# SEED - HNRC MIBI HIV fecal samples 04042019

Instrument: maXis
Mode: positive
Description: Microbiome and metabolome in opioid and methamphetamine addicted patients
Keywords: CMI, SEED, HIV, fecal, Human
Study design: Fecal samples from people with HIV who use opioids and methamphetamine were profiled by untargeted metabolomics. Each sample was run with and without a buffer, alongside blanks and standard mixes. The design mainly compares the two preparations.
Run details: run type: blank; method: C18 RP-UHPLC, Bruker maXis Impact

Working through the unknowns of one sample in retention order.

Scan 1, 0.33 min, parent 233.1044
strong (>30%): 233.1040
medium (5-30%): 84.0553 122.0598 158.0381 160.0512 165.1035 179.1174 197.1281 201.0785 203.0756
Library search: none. No formula scored well. Precursor loses CH4O to 201.0785, HCl to 197.1281.

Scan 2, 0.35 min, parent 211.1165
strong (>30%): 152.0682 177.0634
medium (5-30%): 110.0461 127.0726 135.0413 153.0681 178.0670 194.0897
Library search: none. Formula candidates: C7H16N4NaO2+ (66% of fragment height). Precursor loses NH3 to 194.0897.

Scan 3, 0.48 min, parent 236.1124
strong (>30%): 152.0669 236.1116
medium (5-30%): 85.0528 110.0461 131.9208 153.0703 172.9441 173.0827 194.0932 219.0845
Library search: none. Formula candidates: C9H18NO6+ (47% of fragment height); C13H18NOS+ (58% of fragment height). Top candidate: [M+H]+ of C9H17NO6. Under C9H18NO6+: main product ions: 173.0827 C8H13O4+, 110.0461 C2H8NO4+.

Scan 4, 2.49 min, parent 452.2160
strong (>30%): 89.0603 [C4H9O2+] 108.9954 [C2H5O3S+] 133.0862 153.0222 [C4H9O4S+]
medium (5-30%): 155.0180 [C3H7O7+] 177.1126 197.0482 [C6H13O5S+] 241.0745 [C8H17O6S+] 285.0993 435.1898 [C16H35O11S+ (NH3 lost)]
[M+NH4]+ of C16H34O11S; best candidate, uncertain: O=S(=O)(O)CCOCCOCCOCCOCCOCCOCCOCCO. Class: Organic sulfonic acids and derivatives.
Chance of each structure for C16H34O11S [M+NH4]+: O=S(=O)(O)CCOCCOCCOCCOCCOCCOCCOCCO: 0.52 | none of these: 0.48

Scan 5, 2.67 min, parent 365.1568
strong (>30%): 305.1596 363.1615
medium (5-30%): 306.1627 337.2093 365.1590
Composition C14H30KO8+; not identified further. This ion alone may not settle the call. Some main peaks are unassigned, so the spectrum may be mixed.

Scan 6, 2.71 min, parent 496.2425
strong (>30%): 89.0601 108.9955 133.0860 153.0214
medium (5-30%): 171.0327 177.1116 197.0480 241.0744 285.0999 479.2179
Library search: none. No formula scored well. Precursor loses NH3 to 479.2179. By mass alone: 89.0601 C4H9O2+.

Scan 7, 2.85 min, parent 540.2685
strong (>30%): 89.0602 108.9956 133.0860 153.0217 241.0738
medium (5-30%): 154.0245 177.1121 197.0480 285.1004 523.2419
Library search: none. No formula scored well. Precursor loses NH3 to 523.2419. By mass alone: 89.0602 C4H9O2+.

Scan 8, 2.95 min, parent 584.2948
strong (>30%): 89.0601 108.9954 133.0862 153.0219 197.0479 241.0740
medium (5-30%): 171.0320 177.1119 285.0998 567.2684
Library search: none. No formula scored well. Precursor loses NH3 to 567.2684. By mass alone: 89.0601 C4H9O2+.

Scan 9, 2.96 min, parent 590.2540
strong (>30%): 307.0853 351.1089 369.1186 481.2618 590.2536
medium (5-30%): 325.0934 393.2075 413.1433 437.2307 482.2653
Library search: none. Formula candidates: C37H36NO6+ (96% of fragment height).

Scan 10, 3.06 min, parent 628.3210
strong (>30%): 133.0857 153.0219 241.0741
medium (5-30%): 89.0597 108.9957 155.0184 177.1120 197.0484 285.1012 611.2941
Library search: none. Formula candidates: C30H50N3O9S+ (94% of fragment height). Precursor loses NH3 to 611.2941. By mass alone: 89.0597 C4H9O2+.

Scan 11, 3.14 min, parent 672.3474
strong (>30%): 133.0863 153.0213 [C4H9O4S+] 197.0478 [C6H13O5S+] 241.0745 [C8H17O6S+]
medium (5-30%): 89.0604 [C4H9O2+] 108.9955 [C2H5O3S+] 155.0199 [C3H7O7+] 177.1130 285.1011 [C10H21O7S+] 655.3205 [C26H55O16S+ (NH3 lost)]
C26H58NO16S+; most likely C26H54O16S as [M+NH4]+. No structure assigned.
Chance of each structure for C26H54O16S [M+NH4]+: O=S(=O)(O)CCOCCOCCOCCOCCOCCOCCOCCOCCOCCOCCOCCOCCO (in silico): 0.16 | none of these: 0.84

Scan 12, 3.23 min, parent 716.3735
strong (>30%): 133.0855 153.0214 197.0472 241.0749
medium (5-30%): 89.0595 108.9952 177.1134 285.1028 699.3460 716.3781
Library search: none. No formula scored well. Precursor loses NH3 to 699.3460. By mass alone: 89.0595 C4H9O2+.

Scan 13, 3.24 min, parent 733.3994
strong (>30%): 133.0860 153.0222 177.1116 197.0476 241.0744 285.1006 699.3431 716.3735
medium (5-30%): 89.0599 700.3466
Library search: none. No formula scored well. Precursor loses NH3 to 716.3735. By mass alone: 89.0599 C4H9O2+.

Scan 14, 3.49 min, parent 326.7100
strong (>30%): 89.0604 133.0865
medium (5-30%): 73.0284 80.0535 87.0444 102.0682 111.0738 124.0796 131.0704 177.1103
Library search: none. No formula scored well. By mass alone: 89.0604 C4H9O2+, 87.0444 C4H7O2+, 73.0284 C3H5O2+.

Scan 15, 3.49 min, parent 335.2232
strong (>30%): 89.0601 133.0865 177.1125
medium (5-30%): 73.0288 [C3H5O2+] 87.0443 [C4H7O2+] 102.0683 124.0813 131.0716 134.0878 146.0947
C20H31O4+; most likely C20H30O4 as [M+H]+. No structure assigned.
Chance of each structure for C20H30O4 [M+H]+: Prostaglandin J2, CCCCCC(O)C=CC1C(=O)C=CC1CC=CCCCC(=O)O: 0.27 | none of these: 0.73
